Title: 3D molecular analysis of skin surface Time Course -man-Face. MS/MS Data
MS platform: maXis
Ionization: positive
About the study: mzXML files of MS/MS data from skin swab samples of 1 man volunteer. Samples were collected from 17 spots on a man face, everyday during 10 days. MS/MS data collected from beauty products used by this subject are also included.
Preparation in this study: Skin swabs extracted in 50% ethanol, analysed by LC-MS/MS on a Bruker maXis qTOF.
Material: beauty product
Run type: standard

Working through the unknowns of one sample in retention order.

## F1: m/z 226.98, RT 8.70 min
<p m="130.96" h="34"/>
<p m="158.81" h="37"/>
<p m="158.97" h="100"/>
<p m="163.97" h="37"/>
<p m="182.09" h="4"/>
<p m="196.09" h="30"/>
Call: Reads as inorganic or metal-containing ion.

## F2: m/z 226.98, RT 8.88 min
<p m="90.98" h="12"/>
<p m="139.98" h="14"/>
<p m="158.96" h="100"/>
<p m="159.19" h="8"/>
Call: Reads as inorganic or metal-containing ion.

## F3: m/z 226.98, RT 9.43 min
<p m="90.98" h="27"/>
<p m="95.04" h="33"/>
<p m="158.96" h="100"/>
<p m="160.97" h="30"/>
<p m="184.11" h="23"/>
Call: Reads as inorganic or metal-containing ion.

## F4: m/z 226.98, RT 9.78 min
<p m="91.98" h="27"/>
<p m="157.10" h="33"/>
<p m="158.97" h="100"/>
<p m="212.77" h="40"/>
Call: Reads as inorganic or metal-containing ion.
